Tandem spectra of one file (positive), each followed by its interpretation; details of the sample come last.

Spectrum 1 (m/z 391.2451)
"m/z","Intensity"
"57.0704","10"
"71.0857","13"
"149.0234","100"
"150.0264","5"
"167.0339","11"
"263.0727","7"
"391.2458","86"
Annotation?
Likely formula C21H36O5 ([M+Na]+, ion C21H36NaO5+). This scan alone may not settle the call. (p = 0.88). Elutes at 249 s.
Peaks:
  391.2458 C21H36NaO5+ precursor
  167.0339 C8H7O4+
  149.0234 C8H5O3+
  71.0857 C5H11+
  57.0704 C4H9+

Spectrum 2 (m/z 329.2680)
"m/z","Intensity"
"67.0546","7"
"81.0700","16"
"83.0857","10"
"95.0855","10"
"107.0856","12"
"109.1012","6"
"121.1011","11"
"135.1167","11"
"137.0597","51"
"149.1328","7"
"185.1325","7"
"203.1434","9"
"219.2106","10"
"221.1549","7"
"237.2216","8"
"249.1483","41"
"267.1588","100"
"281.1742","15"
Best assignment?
Best ion formula, uncertain: C19H37O4+. Some main peaks are unassigned, so the spectrum may be mixed. Elutes at 254 s.

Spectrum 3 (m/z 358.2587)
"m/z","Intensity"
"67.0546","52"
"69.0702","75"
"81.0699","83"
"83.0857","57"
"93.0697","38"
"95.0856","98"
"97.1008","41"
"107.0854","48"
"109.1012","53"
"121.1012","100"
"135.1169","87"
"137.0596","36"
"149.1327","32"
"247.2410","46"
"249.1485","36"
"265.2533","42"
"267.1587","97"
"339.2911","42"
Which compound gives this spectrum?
Best ion formula, uncertain: C19H36NO5+. This scan alone may not settle the call. (p = 0.73). Elutes at 254 s.
Peaks:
  265.2533 C18H33O+
  247.2410 C18H31+
  149.1327 C11H17+
  137.0596 C8H9O2+
  135.1169 C10H15+
  121.1012 C9H13+
  109.1012 C8H13+
  107.0854 C8H11+
  97.1008 C7H13+
  95.0856 C7H11+
  93.0697 C7H9+
  83.0857 C6H11+
  81.0699 C6H9+
  69.0702 C5H9+
  67.0546 C5H7+

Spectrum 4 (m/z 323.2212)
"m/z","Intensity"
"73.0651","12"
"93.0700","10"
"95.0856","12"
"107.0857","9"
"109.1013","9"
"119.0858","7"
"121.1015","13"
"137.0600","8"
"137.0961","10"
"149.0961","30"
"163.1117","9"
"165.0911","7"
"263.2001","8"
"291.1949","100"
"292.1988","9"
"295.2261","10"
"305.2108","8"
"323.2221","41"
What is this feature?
Composition C19H31O4+; not identified further. This scan alone may not settle the call. (p = 0.96). Elutes at 257 s.
Peaks:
  323.2221 C19H31O4+ precursor
  305.2108 C19H29O3+
  295.2261 C18H31O3+
  291.1949 C18H27O3+
  263.2001 C17H27O2+
  165.0911 C10H13O2+
  163.1117 C11H15O+
  149.0961 C10H13O+
  137.0961 C9H13O+
  137.0600 C8H9O2+
  121.1015 C9H13+
  119.0858 C9H11+
  109.1013 C8H13+
  107.0857 C8H11+
  95.0856 C7H11+
  93.0700 C7H9+
  73.0651 C4H9O+

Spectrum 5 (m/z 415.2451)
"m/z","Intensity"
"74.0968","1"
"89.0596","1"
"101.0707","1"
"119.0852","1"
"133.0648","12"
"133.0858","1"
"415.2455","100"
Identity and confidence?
Small ions: 119.0852 C9H11+, 89.0596 C4H9O2+. Candidate ion formulas, none certain: C20H35N2O7+ (score 0.13, explains 100%). Elutes at 254 s.

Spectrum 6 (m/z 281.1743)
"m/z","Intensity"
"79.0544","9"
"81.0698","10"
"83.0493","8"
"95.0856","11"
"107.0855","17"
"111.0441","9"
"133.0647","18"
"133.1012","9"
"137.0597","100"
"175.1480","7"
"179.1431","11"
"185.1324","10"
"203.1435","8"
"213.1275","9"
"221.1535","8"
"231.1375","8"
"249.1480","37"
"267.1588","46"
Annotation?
Likely formula C16H24O4 ([M+H]+, ion C16H25O4+). (p = 0.84). Elutes at 255 s.
Peaks:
  267.1588 C15H23O4+
  249.1480 C15H21O3+
  231.1375 C15H19O2+
  221.1535 C14H21O2+
  213.1275 C15H17O+
  203.1435 C14H19O+
  185.1324 C14H17+
  179.1431 C12H19O+
  175.1480 C13H19+
  137.0597 C8H9O2+
  133.1012 C10H13+
  133.0647 C9H9O+
  111.0441 C6H7O2+
  107.0855 C8H11+
  95.0856 C7H11+
  83.0493 C5H7O+
  81.0698 C6H9+
  79.0544 C6H7+

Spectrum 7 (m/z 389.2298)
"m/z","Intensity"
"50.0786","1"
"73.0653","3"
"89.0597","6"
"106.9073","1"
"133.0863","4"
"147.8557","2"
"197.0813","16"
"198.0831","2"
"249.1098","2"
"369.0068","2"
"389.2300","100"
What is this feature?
Best ion formula, uncertain: C21H34NaO5+. (p = 0.51). Elutes at 257 s.
Peaks:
  389.2300 C21H34NaO5+ precursor
  249.1098 C12H18NaO4+
  197.0813 C10H13O4+
  73.0653 C4H9O+
Possible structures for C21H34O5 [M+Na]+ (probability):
  tetradecyl 3,4,5-trihydroxybenzoate, CCCCCCCCCCCCCCOC(=O)c1cc(O)c(O)c(O)c1: 22%
  something else: 78%

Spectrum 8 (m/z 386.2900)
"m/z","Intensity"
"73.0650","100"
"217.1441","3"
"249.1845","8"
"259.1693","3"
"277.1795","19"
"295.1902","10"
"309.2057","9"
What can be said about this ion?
Best ion formula, uncertain: C21H40NO5+. (p = 0.76). Elutes at 257 s.
Peaks:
  309.2057 C18H29O4+
  73.0650 C4H9O+

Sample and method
Source given for the study: environmental samples
Instrument: Q Exactive
Preparation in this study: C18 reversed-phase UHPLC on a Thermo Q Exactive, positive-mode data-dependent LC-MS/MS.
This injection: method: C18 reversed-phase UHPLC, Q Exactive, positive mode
Title: EMP 500 Metabolomics
Accession: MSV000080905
